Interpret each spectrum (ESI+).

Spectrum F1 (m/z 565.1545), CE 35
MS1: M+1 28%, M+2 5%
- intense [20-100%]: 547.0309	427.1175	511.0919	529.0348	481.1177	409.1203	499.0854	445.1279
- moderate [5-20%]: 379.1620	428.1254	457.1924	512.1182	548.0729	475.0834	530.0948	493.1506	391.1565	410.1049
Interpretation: Ion formula probably C26H29O14+. This scan alone may not settle the call. Some main peaks are unassigned, so the spectrum may be mixed. Retention 18.2 min.

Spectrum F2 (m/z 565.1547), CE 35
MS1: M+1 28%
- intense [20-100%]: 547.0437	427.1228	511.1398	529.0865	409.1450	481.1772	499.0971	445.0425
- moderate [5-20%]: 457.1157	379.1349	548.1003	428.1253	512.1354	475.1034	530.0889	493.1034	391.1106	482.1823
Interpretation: Ion formula probably C26H29O14+. This scan alone may not settle the call. Some main peaks are unassigned, so the spectrum may be mixed. Retention 18.3 min.

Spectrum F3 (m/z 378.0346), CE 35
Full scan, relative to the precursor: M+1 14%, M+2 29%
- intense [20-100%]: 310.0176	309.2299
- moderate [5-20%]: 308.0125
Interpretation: Likely inorganic or metal-containing ion. This scan alone may not settle the call. Retention 18.2 min.

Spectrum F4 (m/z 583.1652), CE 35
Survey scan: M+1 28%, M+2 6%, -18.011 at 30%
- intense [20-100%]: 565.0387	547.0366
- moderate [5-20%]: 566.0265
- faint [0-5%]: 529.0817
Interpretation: Ion formula probably C26H31O15+. Another ion of the same compound would help confirm this. Some main peaks are unassigned, so the spectrum may be mixed. Retention 18.3 min.

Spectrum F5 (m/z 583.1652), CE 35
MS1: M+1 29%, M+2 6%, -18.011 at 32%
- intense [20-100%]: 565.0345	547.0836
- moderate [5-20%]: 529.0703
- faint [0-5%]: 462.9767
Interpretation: Ion formula probably C26H31O15+. Another ion of the same compound would help confirm this. Some main peaks are unassigned, so the spectrum may be mixed. Retention 18.3 min.

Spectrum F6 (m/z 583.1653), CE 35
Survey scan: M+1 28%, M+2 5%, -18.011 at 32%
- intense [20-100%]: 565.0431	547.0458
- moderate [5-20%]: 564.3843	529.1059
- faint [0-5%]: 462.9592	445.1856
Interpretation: Ion formula probably C26H31O15+. Another ion of the same compound would help confirm this. Some main peaks are unassigned, so the spectrum may be mixed. Retention 18.3 min.

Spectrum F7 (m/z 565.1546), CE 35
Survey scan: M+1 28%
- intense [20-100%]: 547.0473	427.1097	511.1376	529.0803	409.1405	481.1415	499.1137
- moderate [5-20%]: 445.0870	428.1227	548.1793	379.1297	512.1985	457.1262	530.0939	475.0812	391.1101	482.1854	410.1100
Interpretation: Ion formula probably C26H29O14+. This scan alone may not settle the call. Some main peaks are unassigned, so the spectrum may be mixed. Retention 18.3 min.

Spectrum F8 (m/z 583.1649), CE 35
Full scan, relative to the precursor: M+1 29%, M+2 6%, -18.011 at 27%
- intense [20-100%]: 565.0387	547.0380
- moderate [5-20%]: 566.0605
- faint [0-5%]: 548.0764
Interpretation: Ion formula probably C26H31O15+. Another ion of the same compound would help confirm this. Some main peaks are unassigned, so the spectrum may be mixed. Retention 18.2 min.

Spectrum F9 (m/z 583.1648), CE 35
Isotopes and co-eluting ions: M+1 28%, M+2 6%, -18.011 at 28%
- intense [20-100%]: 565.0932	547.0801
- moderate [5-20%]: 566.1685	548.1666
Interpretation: Ion formula probably C26H31O15+. Another ion of the same compound would help confirm this. Some main peaks are unassigned, so the spectrum may be mixed. Retention 18.2 min.

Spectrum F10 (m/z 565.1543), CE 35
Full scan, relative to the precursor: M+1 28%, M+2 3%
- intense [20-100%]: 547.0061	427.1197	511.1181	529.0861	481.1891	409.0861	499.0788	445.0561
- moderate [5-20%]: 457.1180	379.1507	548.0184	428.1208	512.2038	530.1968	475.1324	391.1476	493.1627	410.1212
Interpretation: Ion formula probably C26H29O14+. This scan alone may not settle the call. Some main peaks are unassigned, so the spectrum may be mixed. Retention 18.2 min.

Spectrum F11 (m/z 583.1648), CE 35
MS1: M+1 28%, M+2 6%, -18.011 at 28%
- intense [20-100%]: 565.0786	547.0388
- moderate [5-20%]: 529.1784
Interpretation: Ion formula probably C26H31O15+. Another ion of the same compound would help confirm this. Some main peaks are unassigned, so the spectrum may be mixed. Retention 18.2 min.

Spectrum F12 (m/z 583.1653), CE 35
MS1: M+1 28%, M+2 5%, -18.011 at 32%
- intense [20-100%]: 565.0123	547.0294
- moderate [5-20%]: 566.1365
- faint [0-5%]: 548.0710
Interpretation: Ion formula probably C26H31O15+. Another ion of the same compound would help confirm this. Some main peaks are unassigned, so the spectrum may be mixed. Retention 18.3 min.

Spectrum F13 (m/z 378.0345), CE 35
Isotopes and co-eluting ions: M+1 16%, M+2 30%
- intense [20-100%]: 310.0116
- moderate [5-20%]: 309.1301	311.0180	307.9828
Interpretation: Likely inorganic or metal-containing ion. This scan alone may not settle the call. Retention 18.2 min.

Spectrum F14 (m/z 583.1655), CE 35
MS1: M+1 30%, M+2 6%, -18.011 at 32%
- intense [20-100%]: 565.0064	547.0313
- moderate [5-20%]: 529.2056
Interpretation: Ion formula probably C26H31O15+. Another ion of the same compound would help confirm this. Some main peaks are unassigned, so the spectrum may be mixed. Retention 18.3 min.

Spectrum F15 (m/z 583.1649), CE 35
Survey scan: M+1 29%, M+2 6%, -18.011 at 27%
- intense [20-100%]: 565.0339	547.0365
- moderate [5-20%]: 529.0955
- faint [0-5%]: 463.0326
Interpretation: Ion formula probably C26H31O15+. Another ion of the same compound would help confirm this. Some main peaks are unassigned, so the spectrum may be mixed. Retention 18.2 min.

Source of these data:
Listed for the study as a whole: Jatropha curcas, blank sample
Instrument: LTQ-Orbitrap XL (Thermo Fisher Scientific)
Sample: isolate: KDRI2022_SE15_JC0001; tissue: fruit; organism: Jatropha curcas; dev stage: stage 1 (female flower-buds)
Data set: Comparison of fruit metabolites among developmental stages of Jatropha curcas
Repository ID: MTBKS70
